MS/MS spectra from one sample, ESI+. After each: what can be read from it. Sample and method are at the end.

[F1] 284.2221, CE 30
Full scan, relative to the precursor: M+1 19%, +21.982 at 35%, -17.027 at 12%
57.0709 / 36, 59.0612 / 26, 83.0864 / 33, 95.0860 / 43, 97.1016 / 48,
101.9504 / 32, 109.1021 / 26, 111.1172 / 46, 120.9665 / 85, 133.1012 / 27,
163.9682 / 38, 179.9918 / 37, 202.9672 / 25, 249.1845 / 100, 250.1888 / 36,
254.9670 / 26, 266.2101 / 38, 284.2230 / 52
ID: Best ion formula, uncertain: C16H30NO3+. Retention 648 s.

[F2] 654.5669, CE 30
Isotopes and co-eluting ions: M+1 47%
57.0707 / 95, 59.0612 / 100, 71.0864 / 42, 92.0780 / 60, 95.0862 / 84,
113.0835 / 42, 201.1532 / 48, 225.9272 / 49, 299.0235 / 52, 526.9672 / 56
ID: Best ion formula, uncertain: C39H76NO6+. This scan alone may not settle the call. Retention 648 s.

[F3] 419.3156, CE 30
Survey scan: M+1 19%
53.9449 / 11, 57.0707 / 41 = C4H9+, 59.0613 / 23, 60.9937 / 12, 71.0863 / 50 = C5H11+,
92.0758 / 30, 92.0809 / 13, 119.0493 / 16 = C8H7O+, 149.0233 / 30 = C8H5O3+, 171.1377 / 100 = C10H19O2+
ID: Best ion formula, uncertain: C26H43O4+. This spectrum alone may not be enough to confirm it. Retention 649 s.
Candidates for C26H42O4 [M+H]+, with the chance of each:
Diisononyl phthalate, CC(C)CCCCCCOC(=O)c1ccccc1C(=O)OCCCCCCC(C)C 18%
Octyl decyl phthalate, CCCCCCCCCCOC(=O)c1ccccc1C(=O)OCCCCCCCC 10%
Maxacalcitol, C=C1C(=CC=C2CCCC3(C)C2CCC3C(C)OCCC(C)(C)O)CC(O)CC1O 8%
Dinonyl phthalate, CCCCCCCCCOC(=O)c1ccccc1C(=O)OCCCCCCCCC 5%
something else 59%

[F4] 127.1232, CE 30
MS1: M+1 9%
56.0504 / 19 = C3H6N+ (C4H9N lost), 58.0660 / 86 = C3H8N+ (C4H7N lost), 59.0694 / 3, 70.0659 / 22 = C4H8N+ (C3H7N lost), 72.0815 / 4 = C4H10N+ (C3H5N lost),
84.0814 / 2, 88.1127 / 7 = C5H14N+ (C2HN lost), 99.0809 / 4, 110.0969 / 3, 125.1075 / 2,
127.1231 / 100 = precursor
ID: C7H15N2+; most likely C7H14N2 as [M+H]+. No structure assigned. Retention 650 s.

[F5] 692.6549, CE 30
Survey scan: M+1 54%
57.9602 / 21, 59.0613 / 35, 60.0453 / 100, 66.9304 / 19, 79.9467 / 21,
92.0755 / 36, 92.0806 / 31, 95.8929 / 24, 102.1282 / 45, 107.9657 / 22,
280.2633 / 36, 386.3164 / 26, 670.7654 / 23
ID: Best ion formula, uncertain: C44H86NO4+. Some main peaks are unassigned, so the spectrum may be mixed. Retention 650 s.

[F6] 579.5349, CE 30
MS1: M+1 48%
57.0709 / 96 = C4H9+, 59.0613 / 33, 69.0706 / 24 = C5H9+, 71.0864 / 100 = C5H11+, 81.0705 / 37 = C6H9+,
83.0864 / 40 = C6H11+, 85.1019 / 57 = C6H13+, 95.0861 / 78 = C7H11+, 97.1017 / 21 = C7H13+, 109.1018 / 41 = C8H13+,
123.1171 / 20 = C9H15+, 136.9406 / 28, 150.0188 / 18, 315.9526 / 17, 579.5372 / 44 = precursor
ID: C37H71O4+; most likely C37H72O5 as [M+H-H2O]+. No structure assigned. Retention 650 s.

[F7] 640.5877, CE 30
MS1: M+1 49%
57.0708 / 51 = C4H9+, 59.0613 / 33, 69.0707 / 35 = C5H9+, 71.0864 / 54 = C5H11+, 81.0708 / 46 = C6H9+,
83.0862 / 39 = C6H11+, 85.1019 / 27 = C6H13+, 92.0754 / 21, 95.0860 / 65 = C7H11+, 97.1019 / 23 = C7H13+,
109.1013 / 29 = C8H13+, 283.2644 / 38 = C18H35O2+, 311.2958 / 28 = C20H39O2+, 339.2894 / 100, 340.2913 / 31,
341.3042 / 65, 342.3064 / 20, 605.5571 / 29
ID: The ion is C39H78NO5+. Retention 652 s.

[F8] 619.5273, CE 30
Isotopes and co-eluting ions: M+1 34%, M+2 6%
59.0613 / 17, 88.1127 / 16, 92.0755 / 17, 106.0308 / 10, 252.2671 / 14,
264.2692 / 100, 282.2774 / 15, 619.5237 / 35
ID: The ion is C37H72NaO5+. This ion alone may not settle the call. Some main peaks are unassigned, so the spectrum may be mixed. Retention 652 s.

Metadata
Organism: Homo sapiens
Mass spectrometer: Thermo Q Exactive Orbitrap
Study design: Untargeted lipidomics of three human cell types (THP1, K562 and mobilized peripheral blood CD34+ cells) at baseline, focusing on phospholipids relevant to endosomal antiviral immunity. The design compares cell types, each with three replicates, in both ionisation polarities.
Material: cultured cells
Strain: mobilized peripheral blood CD34+ cells
Sample: chromatography: Reversed phase; ACQUITY UPLC HSS T3 (150 x 2.1mm,1.8um); group: mPB-CD34+
Project: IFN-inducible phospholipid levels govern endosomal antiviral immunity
